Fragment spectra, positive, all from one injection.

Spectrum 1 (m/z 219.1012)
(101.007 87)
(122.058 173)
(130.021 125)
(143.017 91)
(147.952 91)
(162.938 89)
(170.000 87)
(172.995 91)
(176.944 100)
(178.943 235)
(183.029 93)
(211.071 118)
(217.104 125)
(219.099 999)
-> Best ion formula, uncertain: C11H16NaO3+. Another ion of the same compound would help confirm this. RT 2.9 min.

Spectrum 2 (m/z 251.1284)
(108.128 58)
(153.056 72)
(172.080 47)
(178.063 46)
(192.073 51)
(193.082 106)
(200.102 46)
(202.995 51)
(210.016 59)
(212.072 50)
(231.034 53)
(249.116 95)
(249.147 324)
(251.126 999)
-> Best ion formula, uncertain: C12H20NaO4+. This scan alone may not settle the call. RT 3.1 min.

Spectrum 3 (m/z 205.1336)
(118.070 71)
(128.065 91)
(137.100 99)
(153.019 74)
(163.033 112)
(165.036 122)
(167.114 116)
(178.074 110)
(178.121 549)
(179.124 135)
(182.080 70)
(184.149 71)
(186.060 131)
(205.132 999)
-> Ion formula C10H18N2NaO+; adduct and structure open. This scan alone may not settle the call. RT 3.1 min.

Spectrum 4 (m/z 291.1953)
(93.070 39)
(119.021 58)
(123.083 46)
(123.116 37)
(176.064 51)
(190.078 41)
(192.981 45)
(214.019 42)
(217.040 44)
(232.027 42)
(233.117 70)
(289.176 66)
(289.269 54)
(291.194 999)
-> Best ion formula, uncertain: C16H28NaO3+. Another ion of the same compound would help confirm this. RT 5.7 min.

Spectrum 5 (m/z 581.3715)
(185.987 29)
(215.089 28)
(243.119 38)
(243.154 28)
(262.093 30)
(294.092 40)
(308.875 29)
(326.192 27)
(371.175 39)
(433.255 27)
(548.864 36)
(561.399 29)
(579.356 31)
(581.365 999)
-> Best ion formula, uncertain: C30H54NaO9+. Another ion of the same compound would help confirm this. RT 6.1 min.

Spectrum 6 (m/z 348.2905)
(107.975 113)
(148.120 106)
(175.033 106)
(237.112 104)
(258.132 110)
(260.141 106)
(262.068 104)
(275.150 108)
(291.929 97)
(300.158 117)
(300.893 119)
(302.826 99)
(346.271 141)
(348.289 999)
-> Best ion formula, uncertain: C22H38NO2+. RT 6.6 min.

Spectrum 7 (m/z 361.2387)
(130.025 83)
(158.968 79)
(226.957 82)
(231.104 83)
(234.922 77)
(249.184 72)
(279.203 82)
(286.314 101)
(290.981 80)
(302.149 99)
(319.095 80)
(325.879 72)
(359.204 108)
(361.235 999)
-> Best ion formula, uncertain: C22H33O4+. Another ion of the same compound would help confirm this. RT 6.7 min.

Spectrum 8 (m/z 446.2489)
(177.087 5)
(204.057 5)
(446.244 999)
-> Ion C24H38ClNNaO3+, likely [M+Na]+ of C24H38ClNO3; structure open. Another ion of the same compound would help confirm this. Confidence 0.72. RT 6.9 min.
Annotated peaks: 177.087: C9H14NaO2+ | 446.244: precursor

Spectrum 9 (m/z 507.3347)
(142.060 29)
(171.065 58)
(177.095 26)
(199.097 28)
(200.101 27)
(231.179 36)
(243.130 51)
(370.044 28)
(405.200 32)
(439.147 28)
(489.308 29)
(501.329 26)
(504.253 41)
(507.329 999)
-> Best ion formula, uncertain: C27H48NaO7+. Another ion of the same compound would help confirm this. RT 6.9 min.

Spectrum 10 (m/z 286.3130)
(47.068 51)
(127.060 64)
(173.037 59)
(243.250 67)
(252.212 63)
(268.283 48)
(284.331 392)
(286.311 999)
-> Best ion formula, uncertain: C18H40NO+. This scan alone may not settle the call. RT 7.4 min.

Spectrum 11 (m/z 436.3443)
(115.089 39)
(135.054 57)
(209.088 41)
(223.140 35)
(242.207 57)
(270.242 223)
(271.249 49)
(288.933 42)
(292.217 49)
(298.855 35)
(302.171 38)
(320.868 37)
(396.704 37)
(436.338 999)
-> Best ion formula, uncertain: C24H47NNaO4+. Another ion of the same compound would help confirm this. RT 8.9 min.

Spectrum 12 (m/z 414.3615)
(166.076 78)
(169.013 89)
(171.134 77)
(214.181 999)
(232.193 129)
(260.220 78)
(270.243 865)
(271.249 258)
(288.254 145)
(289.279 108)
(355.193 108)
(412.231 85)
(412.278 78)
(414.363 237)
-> Best ion formula, uncertain: C24H48NO4+. Confidence 0.52. RT 8.9 min.
Annotated peaks: 214.181: C12H24NO2+ | 232.193: C12H26NO3+ | 260.220: C14H30NO3+ | 270.243: C16H32NO2+ | 288.254: C16H34NO3+

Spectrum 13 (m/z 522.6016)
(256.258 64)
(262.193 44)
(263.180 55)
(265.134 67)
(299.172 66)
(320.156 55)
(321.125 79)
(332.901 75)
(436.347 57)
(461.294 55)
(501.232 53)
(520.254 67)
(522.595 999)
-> Best ion formula, uncertain: C36H76N+. This scan alone may not settle the call. RT 9.1 min.

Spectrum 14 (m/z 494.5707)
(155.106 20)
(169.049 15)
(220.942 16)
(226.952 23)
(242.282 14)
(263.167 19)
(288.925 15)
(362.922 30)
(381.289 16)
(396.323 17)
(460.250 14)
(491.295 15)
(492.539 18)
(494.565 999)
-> Best ion formula, uncertain: C34H72N+. This scan alone may not settle the call. RT 9.2 min.

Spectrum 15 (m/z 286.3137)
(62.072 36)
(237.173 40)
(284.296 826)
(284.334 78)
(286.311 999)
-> Best ion formula, uncertain: C18H40NO+. This scan alone may not settle the call. RT 9.2 min.

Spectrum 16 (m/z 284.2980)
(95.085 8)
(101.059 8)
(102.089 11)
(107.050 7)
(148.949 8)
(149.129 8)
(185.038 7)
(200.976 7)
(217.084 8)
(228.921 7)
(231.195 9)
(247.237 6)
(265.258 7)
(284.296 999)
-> Best ion formula, uncertain: C18H38NO+. This scan alone may not settle the call. RT 9.2 min.

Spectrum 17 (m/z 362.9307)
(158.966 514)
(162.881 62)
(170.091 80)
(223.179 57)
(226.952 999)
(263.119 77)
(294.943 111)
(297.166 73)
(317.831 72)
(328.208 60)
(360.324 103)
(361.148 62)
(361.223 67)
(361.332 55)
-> Reads as inorganic or metal-containing ion. Confidence 0.80. RT 10.5 min.

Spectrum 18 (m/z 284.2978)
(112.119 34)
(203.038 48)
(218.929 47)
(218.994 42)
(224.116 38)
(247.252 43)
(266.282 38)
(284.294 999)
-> Best ion formula, uncertain: C18H38NO+. This scan alone may not settle the call. RT 10.7 min.

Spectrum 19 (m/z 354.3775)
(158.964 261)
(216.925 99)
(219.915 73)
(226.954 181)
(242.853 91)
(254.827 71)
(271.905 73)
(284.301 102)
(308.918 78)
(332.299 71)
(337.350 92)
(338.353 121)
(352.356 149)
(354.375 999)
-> Best ion formula, uncertain: C23H48NO+. This scan alone may not settle the call. RT 10.8 min.

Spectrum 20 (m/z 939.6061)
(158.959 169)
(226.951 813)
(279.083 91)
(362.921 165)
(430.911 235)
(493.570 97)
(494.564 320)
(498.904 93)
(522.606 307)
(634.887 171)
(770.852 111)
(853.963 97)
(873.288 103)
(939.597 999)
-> Best ion formula, uncertain: C56H84NaO10+. Another ion of the same compound would help confirm this. Some main peaks are unassigned, so the spectrum may be mixed. RT 10.8 min.

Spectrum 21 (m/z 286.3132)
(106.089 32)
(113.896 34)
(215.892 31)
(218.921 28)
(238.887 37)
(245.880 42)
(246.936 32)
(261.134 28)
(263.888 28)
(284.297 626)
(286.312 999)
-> Ion formula C18H40NO+; adduct and structure open. This scan alone may not settle the call. RT 10.9 min.

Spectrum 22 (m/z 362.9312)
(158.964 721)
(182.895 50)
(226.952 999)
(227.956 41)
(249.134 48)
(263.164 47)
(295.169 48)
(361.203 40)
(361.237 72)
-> Reads as inorganic or metal-containing ion. Confidence 0.80. RT 11.1 min.

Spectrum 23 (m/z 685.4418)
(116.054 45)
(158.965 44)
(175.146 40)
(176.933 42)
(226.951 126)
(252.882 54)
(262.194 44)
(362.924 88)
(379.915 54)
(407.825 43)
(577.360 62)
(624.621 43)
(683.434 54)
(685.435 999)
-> Best ion formula, uncertain: C42H63NaO4P+. Another ion of the same compound would help confirm this. RT 11.1 min.

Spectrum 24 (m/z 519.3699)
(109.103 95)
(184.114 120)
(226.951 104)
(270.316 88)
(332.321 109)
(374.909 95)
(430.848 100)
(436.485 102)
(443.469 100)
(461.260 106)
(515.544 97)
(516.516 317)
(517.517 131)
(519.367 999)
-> Best ion formula, uncertain: C29H52NaO6+. This scan alone may not settle the call. RT 11.2 min.

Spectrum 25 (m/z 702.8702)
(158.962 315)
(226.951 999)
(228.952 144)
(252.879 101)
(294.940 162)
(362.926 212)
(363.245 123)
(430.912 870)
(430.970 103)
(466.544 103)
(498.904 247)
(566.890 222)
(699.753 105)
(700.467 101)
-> Reads as salt cluster ion (C10H6O16F6Na9+). Confidence 0.91. RT 11.3 min.

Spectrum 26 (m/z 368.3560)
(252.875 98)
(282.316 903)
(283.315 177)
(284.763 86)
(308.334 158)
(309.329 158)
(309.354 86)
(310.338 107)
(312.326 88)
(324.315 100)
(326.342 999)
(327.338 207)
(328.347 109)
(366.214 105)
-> Best ion formula, uncertain: C23H46NO2+. This scan alone may not settle the call. Confidence 0.60. RT 11.4 min.
Annotated peaks: 282.316: C19H40N+ | 308.334: C21H42N+ | 309.354: C22H45+ | 312.326: C20H42NO+ | 326.342: C21H44NO+

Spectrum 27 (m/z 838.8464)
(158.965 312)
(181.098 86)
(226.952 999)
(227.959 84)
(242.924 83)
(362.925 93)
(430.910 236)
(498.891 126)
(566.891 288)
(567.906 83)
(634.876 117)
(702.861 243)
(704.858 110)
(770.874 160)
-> Reads as salt cluster ion (C12H8O20F6Na11+). This scan alone may not settle the call. Confidence 0.88. RT 11.4 min.

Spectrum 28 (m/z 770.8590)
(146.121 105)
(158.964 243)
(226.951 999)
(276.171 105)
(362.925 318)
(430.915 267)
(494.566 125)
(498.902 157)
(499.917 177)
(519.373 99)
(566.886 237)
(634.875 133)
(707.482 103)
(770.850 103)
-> Reads as salt cluster ion (C11H7O18F6Na10+). This scan alone may not settle the call. Confidence 0.82. RT 11.4 min.

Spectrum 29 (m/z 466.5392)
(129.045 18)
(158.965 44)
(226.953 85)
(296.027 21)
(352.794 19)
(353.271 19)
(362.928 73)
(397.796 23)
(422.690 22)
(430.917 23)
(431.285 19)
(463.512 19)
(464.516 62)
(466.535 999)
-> Best ion formula, uncertain: C32H68N+. This scan alone may not settle the call. RT 11.5 min.

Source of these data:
Organism: Cyanobacteria
Mass spectrometer: maXis
Preparation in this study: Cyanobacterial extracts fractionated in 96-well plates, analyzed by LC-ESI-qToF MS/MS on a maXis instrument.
Method: LC-ESI-qToF MS/MS, maXis
Data set: Cyanobacteria
MassIVE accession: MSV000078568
